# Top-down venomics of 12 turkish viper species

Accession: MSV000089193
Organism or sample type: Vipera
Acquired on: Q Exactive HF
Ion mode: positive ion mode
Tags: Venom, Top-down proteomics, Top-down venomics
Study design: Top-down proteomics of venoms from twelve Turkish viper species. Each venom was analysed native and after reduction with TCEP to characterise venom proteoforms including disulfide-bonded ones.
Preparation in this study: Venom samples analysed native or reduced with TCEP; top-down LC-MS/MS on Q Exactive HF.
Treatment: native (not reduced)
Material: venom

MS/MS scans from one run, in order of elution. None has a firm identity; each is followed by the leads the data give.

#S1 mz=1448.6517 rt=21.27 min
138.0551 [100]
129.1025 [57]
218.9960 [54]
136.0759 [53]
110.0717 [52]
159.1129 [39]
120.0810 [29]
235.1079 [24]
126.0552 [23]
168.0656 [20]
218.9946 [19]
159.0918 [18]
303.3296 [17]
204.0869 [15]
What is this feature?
Small ions: 159.0918 C10H11N2+, 129.1025 C6H13N2O+, 126.0552 C6H8NO2+, 120.0810 C8H10N+, 110.0717 C5H8N3+. Possible markers: 159.0918 (tryptophan immonium), 120.0810 (phenylalanine immonium), 110.0717 (histidine immonium).

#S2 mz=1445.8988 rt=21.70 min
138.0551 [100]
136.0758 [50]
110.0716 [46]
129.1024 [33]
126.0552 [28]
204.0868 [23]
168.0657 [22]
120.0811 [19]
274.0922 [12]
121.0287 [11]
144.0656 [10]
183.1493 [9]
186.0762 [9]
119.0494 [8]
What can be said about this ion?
Small ions: 144.0656 C6H10NO3+, 126.0552 C6H8NO2+, 120.0811 C8H10N+, 110.0716 C5H8N3+. Possible markers: 120.0811 (phenylalanine immonium), 110.0716 (histidine immonium).

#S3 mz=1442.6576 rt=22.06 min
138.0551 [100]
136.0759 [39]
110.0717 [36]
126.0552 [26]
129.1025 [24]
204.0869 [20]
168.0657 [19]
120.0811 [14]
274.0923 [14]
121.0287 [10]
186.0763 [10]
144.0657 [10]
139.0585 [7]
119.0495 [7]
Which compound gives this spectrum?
Small ions: 144.0657 C6H10NO3+, 129.1025 C6H13N2O+, 126.0552 C6H8NO2+, 120.0811 C8H10N+, 110.0717 C5H8N3+. Possible markers: 110.0717 (histidine immonium).

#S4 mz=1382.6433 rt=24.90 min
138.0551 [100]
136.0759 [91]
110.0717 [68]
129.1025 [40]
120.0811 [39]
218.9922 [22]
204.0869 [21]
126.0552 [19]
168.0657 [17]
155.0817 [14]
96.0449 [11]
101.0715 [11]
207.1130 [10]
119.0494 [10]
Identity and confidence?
Small ions: 129.1025 C6H13N2O+, 126.0552 C6H8NO2+, 120.0811 C8H10N+, 110.0717 C5H8N3+, 101.0715 C4H9N2O+, 96.0449 C5H6NO+. Possible markers: 120.0811 (phenylalanine immonium), 110.0717 (histidine immonium).

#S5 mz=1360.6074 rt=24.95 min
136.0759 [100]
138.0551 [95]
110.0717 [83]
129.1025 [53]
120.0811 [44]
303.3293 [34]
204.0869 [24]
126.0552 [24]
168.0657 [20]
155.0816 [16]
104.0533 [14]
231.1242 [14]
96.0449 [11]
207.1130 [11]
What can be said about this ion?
Small ions: 129.1025 C6H13N2O+, 126.0552 C6H8NO2+, 120.0811 C8H10N+, 110.0717 C5H8N3+, 96.0449 C5H6NO+. Possible markers: 120.0811 (phenylalanine immonium), 110.0717 (histidine immonium).

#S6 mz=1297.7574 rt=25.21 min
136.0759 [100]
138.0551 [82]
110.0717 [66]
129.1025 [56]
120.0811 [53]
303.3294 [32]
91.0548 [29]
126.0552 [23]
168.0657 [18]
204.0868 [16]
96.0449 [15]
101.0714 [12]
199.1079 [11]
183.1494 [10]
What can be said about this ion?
Small ions: 129.1025 C6H13N2O+, 126.0552 C6H8NO2+, 120.0811 C8H10N+, 110.0717 C5H8N3+, 101.0714 C4H9N2O+, 96.0449 C5H6NO+, 91.0548 C7H7+. Possible markers: 120.0811 (phenylalanine immonium), 110.0717 (histidine immonium), 91.0548 (benzyl or tropylium).

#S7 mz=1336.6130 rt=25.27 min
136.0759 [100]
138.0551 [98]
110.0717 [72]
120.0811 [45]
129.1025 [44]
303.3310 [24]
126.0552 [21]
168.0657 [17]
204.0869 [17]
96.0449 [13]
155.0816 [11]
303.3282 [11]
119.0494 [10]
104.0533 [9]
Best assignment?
Small ions: 129.1025 C6H13N2O+, 126.0552 C6H8NO2+, 120.0811 C8H10N+, 110.0717 C5H8N3+, 96.0449 C5H6NO+. Possible markers: 120.0811 (phenylalanine immonium), 110.0717 (histidine immonium).

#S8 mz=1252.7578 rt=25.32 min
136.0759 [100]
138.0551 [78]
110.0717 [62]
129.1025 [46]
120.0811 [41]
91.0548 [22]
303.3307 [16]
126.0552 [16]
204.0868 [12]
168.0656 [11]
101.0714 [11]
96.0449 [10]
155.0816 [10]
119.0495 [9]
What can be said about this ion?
Small ions: 129.1025 C6H13N2O+, 126.0552 C6H8NO2+, 120.0811 C8H10N+, 110.0717 C5H8N3+, 101.0714 C4H9N2O+, 96.0449 C5H6NO+, 91.0548 C7H7+. Possible markers: 120.0811 (phenylalanine immonium), 110.0717 (histidine immonium), 91.0548 (benzyl or tropylium).

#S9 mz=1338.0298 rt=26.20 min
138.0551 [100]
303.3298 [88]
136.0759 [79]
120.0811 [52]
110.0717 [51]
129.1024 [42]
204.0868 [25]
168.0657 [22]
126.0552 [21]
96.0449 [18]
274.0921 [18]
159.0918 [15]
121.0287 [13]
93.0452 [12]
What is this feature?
Small ions: 159.0918 C10H11N2+, 126.0552 C6H8NO2+, 120.0811 C8H10N+, 110.0717 C5H8N3+, 96.0449 C5H6NO+, 93.0452 C5H5N2+. Possible markers: 120.0811 (phenylalanine immonium), 110.0717 (histidine immonium).

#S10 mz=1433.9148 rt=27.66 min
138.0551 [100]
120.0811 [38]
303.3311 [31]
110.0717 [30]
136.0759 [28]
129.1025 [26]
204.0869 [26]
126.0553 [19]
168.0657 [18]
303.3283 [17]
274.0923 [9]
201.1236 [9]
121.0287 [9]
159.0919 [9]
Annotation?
Small ions: 159.0919 C10H11N2+, 129.1025 C6H13N2O+, 126.0553 C6H8NO2+, 120.0811 C8H10N+, 110.0717 C5H8N3+. Possible markers: 120.0811 (phenylalanine immonium), 110.0717 (histidine immonium).

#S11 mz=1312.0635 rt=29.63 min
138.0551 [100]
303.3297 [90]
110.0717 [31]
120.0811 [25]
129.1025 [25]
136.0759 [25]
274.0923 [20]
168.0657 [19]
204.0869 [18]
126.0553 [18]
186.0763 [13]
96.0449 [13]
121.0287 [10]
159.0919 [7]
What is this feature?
Small ions: 159.0919 C10H11N2+, 129.1025 C6H13N2O+, 126.0553 C6H8NO2+, 120.0811 C8H10N+, 110.0717 C5H8N3+, 96.0449 C5H6NO+. Possible markers: 120.0811 (phenylalanine immonium), 110.0717 (histidine immonium).

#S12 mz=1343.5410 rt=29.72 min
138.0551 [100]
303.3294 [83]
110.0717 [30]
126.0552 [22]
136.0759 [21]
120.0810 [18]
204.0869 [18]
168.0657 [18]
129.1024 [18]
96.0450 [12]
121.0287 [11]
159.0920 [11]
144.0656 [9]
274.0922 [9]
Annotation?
Small ions: 159.0920 C10H11N2+, 144.0656 C6H10NO3+, 136.0759 C8H10NO+, 126.0552 C6H8NO2+, 120.0810 C8H10N+, 110.0717 C5H8N3+, 96.0450 C5H6NO+. Possible markers: 136.0759 (tyrosine immonium), 120.0810 (phenylalanine immonium), 110.0717 (histidine immonium).

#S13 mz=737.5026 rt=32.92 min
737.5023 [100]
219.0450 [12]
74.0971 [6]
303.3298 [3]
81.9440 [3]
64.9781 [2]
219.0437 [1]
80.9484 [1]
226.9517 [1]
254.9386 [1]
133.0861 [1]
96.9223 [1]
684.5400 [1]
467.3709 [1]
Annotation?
Ion formula C36H74NaO13+; adduct and structure open. Another ion of the same compound would help confirm this.

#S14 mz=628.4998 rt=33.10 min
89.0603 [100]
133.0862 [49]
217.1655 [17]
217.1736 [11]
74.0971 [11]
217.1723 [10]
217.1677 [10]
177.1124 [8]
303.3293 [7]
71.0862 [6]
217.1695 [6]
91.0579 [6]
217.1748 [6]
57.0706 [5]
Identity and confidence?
[M+NH4]+ of C32H66O10; a weak lead is CCCCCCCCCCCCCCOCCOCCOCCOCCOCCOCCOCCOCCOCCO or something close to it. Class: Organooxygen compounds. Confidence 0.51.
Fragment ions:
57.0706 C4H9+
71.0862 C5H11+
89.0603 C4H9O2+
133.0862 C6H13O3+
177.1124 C8H17O4+
Structure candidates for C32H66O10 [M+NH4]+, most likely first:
CCCCCCCCCCCCCCOCCOCCOCCOCCOCCOCCOCCOCCOCCO (31%)
something else (69%)

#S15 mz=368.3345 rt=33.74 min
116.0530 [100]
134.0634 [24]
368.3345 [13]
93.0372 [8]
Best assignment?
Candidate ion formulas, none certain: C23H46NS+, score 0.17.

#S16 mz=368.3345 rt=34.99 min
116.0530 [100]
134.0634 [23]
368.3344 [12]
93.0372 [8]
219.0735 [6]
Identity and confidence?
Candidate ion formulas, none certain: C23H46NS+, score 0.15.

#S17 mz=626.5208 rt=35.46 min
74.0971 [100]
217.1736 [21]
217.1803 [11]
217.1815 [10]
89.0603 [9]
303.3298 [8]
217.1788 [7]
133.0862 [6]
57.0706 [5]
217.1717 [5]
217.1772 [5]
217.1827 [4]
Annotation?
Small ions: 133.0862 C6H13O3+, 89.0603 C4H9O2+, 74.0971 C4H12N+, 57.0706 C4H9+.

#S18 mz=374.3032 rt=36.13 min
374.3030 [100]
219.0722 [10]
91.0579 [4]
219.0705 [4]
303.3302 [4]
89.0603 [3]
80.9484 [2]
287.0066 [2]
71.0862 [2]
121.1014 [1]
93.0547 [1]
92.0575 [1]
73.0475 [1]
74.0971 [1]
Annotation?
Best ion formula, uncertain: C22H41NNaO2+. Another ion of the same compound would help confirm this.

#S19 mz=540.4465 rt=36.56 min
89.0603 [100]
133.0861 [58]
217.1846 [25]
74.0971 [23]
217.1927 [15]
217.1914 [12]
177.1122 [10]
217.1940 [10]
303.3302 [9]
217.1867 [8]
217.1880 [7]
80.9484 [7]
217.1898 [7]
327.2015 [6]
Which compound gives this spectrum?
Small ions: 89.0603 C4H9O2+, 74.0971 C4H12N+. Possible markers: 89.0603 (polyethylene glycol unit).

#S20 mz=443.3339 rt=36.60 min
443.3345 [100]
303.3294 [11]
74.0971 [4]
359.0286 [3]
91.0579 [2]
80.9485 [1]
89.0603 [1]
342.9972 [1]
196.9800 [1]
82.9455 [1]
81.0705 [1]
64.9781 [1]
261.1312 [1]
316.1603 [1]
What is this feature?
Small ions: 89.0603 C4H9O2+, 81.0705 C6H9+, 74.0971 C4H12N+.

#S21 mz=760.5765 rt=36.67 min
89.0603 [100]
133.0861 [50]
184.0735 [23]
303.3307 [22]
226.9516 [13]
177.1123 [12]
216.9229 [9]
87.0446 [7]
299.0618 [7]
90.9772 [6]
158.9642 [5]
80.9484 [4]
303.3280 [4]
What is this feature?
[M+NH4]+ of C38H78O13; a weak lead is CCCCCCCCCCCCCCOCCOCCOCCOCCOCCOCCOCCOCCOCCOCCOCCOCCO or something close to it. Confidence 0.60.
Fragment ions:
87.0446 C4H7O2+
89.0603 C4H9O2+
133.0861 C6H13O3+
177.1123 C8H17O4+
184.0735 C9H12O4+•
299.0618 C9H15O11+
Structure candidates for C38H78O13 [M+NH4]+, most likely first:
CCCCCCCCCCCCCCOCCOCCOCCOCCOCCOCCOCCOCCOCCOCCOCCOCCO (60%)
something else (40%)
